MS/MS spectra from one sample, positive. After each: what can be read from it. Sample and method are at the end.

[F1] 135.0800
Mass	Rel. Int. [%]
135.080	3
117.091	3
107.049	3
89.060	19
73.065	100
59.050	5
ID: Ion formula C9H11O+; adduct and structure open. Retention 2.2 min.

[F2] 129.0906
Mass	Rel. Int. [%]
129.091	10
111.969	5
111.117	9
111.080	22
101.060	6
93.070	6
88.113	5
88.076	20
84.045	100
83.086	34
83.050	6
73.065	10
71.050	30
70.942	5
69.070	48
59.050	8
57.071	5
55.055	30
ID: Likely formula C7H12O2 ([M+H]+, ion C7H13O2+). (p = 0.90). Retention 2.2 min.
Assigned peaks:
  129.091: precursor
  111.080: C7H11O+ (loss of H2O)
  101.060: C5H9O2+ (loss of C2H4)
  93.070: C7H9+ (loss of 2 H2O)
  83.086: C6H11+ (loss of CH2O2)
  83.050: C5H7O+ (loss of C2H6O)
  73.065: C4H9O+ (loss of C3H4O)
  71.050: C4H7O+ (loss of C3H6O)
  69.070: C5H9+ (loss of C2H4O2)
  59.050: C3H7O+ (loss of C4H6O)
  57.071: C4H9+ (loss of C3H4O2)
  55.055: C4H7+ (loss of C3H6O2)

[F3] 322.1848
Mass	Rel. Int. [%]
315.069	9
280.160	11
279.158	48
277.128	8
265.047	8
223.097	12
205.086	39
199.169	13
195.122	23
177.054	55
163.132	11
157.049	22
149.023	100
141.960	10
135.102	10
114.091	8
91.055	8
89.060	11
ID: Tentative composition C14H28NO7+. (p = 0.51). Retention 2.2 min.
Assigned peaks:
  277.128: C12H21O7+ (loss of C2H7N)
  223.097: C12H15O4+ (loss of C2H13NO3)
  205.086: C12H13O3+
  199.169: C12H23O2+
  195.122: C8H19O5+
  177.054: C10H9O3+
  163.132: C8H19O3+
  157.049: C7H9O4+
  149.023: C8H5O3+
  135.102: C6H15O3+
  114.091: C6H12NO+
  91.055: C7H7+
  89.060: C4H9O2+

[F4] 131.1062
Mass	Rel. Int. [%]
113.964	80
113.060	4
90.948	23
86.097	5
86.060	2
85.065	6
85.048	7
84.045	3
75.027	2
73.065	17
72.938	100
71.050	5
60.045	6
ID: Likely formula C7H14O2 ([M+H]+, ion C7H15O2+). Some main peaks are unassigned, so the spectrum may be mixed. Retention 2.2 min.

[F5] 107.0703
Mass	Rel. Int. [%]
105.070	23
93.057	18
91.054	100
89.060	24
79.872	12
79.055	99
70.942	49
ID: Ion formula C4H11O3+; adduct and structure open. Some main peaks are unassigned, so the spectrum may be mixed. Retention 2.1 min.

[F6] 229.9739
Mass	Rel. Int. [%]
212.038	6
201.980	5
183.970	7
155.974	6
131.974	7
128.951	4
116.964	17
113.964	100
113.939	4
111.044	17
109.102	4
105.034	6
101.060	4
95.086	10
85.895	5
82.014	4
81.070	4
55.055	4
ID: Reads as inorganic or metal-containing ion. A better scan would help confirm this. (p = 0.78). Retention 2.2 min.

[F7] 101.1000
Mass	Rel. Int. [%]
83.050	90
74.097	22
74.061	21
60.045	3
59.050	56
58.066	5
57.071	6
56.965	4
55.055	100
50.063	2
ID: No confident match or formula. Retention 2.3 min.

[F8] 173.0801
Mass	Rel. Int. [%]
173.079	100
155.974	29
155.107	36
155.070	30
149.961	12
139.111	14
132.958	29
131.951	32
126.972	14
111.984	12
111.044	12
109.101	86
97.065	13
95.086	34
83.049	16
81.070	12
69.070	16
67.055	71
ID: Ion formula C8H13O4+; adduct and structure open. A better scan would help confirm this. Retention 2.0 min.

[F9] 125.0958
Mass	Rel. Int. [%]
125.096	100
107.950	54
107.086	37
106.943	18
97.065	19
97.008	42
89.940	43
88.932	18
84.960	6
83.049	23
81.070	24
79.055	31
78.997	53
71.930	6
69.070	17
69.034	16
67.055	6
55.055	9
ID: Ion formula C8H13O+; adduct and structure open. A better scan would help confirm this. Retention 2.1 min.

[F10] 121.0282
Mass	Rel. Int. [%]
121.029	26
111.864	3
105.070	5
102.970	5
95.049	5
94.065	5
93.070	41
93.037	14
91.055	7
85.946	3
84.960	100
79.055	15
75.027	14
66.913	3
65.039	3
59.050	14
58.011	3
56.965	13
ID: Tentative composition C7H5O2+. A better scan would help confirm this. Some main peaks are unassigned, so the spectrum may be mixed. Retention 2.0 min.

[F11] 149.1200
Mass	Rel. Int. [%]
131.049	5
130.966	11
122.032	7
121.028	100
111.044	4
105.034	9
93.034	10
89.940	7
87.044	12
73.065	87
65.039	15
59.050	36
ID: Unknown. Retention 2.2 min.

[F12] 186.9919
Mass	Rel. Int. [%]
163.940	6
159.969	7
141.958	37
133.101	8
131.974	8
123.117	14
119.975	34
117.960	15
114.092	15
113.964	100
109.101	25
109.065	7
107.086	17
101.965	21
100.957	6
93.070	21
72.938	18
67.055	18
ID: Reads as inorganic or metal-containing ion. (p = 0.80). Retention 2.2 min.

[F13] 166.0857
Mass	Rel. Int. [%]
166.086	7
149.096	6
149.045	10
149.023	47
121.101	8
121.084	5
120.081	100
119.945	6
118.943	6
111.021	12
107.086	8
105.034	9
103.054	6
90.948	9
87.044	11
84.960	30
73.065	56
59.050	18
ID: [M+H]+ of C9H11NO2, probably Phenylalanine, NC(Cc1ccccc1)C(=O)O. (p = 0.84). Retention 2.0 min.
Ranked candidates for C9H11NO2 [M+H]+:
  Phenylalanine, NC(Cc1ccccc1)C(=O)O, p=0.84
  none of these, p=0.16
Assigned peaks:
  166.086: precursor
  120.081: C8H10N+ phenylalanine immonium
  107.086: C8H11+ (loss of CHNO2)
  105.034: C7H5O+ (loss of C2H7NO)
  103.054: C8H7+ (loss of CH5NO2)
  87.044: C4H7O2+ (loss of C5H5N)
  73.065: C4H9O+ (loss of C5H3NO)
  59.050: C3H7O+

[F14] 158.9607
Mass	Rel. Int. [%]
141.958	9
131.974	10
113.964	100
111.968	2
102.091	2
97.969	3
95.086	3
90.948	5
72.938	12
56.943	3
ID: Reads as inorganic or metal-containing ion. (p = 0.80). Retention 2.2 min.

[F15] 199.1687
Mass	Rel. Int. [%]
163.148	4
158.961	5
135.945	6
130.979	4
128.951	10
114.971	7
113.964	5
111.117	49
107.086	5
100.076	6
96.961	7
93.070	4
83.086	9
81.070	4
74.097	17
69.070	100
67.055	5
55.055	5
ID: Likely formula C12H22O2 ([M+H]+, ion C12H23O2+). (p = 0.90). Retention 2.2 min.
Assigned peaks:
  163.148: C12H19+ (loss of 2 H2O)
  111.117: C8H15+ (loss of C4H8O2)
  107.086: C8H11+ (loss of C4H12O2)
  83.086: C6H11+
  69.070: C5H9+
  67.055: C5H7+
  55.055: C4H7+

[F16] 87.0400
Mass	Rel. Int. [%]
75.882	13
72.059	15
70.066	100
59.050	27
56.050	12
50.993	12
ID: No annotation. Retention 2.1 min.

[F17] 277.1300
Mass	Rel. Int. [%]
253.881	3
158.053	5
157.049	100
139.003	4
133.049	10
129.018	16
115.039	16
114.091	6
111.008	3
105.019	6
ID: Small ions: 115.039 C5H7O3+, 105.019 C3H5O4+. Retention 2.2 min.

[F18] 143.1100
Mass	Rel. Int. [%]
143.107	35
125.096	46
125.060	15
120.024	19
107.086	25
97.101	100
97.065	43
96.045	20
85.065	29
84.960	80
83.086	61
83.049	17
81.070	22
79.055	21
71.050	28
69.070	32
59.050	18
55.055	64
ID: No annotation. Retention 2.2 min.

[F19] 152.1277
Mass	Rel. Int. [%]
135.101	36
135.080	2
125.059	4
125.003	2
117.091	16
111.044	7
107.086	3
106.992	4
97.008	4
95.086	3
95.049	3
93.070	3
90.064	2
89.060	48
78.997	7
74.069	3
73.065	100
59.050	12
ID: Tentatively 2-(2-Ethoxyethoxy)ethanol, CCOCCOCCO or a related isomer (C6H14O3, [M+NH4]+). Likely class: Organooxygen compounds. (p = 0.51). Retention 2.0 min.
Ranked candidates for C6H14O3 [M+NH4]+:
  2-(2-Ethoxyethoxy)ethanol, CCOCCOCCO, p=0.39
  none of these, p=0.61
Assigned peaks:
  135.101: C6H15O3+ (loss of NH3)
  117.091: C6H13O2+ (loss of H2O + NH3)
  89.060: C4H9O2+ (loss of C2H9NO)
  73.065: C4H9O+ (loss of C2H9NO2)
  59.050: C3H7O+ (loss of C3H11NO2)

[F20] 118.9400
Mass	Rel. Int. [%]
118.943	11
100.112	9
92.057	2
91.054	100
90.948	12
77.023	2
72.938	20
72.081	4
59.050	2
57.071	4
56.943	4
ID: Unassigned. Retention 2.0 min.

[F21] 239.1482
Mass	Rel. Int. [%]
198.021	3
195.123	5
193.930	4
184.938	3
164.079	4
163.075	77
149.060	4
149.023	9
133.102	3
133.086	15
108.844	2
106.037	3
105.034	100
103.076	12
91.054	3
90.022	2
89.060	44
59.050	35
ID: Tentatively pentaethylene glycol, OCCOCCOCCOCCOCCO (C10H22O6, [M+H]+). (p = 0.53). Retention 2.2 min.
Ranked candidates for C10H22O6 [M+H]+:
  pentaethylene glycol, OCCOCCOCCOCCOCCO, p=0.53
  none of these, p=0.47
Assigned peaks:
  195.123: C8H19O5+ (loss of C2H4O)
  133.086: C6H13O3+
  105.034: C7H5O+
  103.076: C5H11O2+
  89.060: C4H9O2+
  59.050: C3H7O+

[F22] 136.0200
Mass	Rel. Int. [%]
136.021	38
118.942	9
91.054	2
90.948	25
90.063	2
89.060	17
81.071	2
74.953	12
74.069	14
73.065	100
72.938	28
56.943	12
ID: Not annotated. Retention 2.0 min.

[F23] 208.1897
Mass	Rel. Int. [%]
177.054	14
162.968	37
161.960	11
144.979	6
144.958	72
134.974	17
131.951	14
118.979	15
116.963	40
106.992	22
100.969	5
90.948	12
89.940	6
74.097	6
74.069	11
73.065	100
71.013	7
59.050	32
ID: Likely formula C10H22O3 ([M+NH4]+, ion C10H26NO3+). Some main peaks are unassigned, so the spectrum may be mixed. Retention 2.0 min.

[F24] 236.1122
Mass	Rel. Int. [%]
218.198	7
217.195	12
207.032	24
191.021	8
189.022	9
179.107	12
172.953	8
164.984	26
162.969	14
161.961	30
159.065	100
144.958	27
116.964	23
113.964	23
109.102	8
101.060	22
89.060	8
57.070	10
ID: Tentatively triacetin, CC(=O)OCC(COC(C)=O)OC(C)=O (C9H14O6, [M+NH4]+). Retention 2.1 min.

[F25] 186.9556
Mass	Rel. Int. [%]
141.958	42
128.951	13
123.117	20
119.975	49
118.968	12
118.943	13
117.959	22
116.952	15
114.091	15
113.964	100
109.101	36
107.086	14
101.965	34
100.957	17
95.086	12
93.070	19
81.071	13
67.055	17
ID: Reads as inorganic or metal-containing ion. (p = 0.80). Retention 2.2 min.

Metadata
Organisms in the study include: Bacteria, Fungi
Instrument: Q Exactive Plus
Preparation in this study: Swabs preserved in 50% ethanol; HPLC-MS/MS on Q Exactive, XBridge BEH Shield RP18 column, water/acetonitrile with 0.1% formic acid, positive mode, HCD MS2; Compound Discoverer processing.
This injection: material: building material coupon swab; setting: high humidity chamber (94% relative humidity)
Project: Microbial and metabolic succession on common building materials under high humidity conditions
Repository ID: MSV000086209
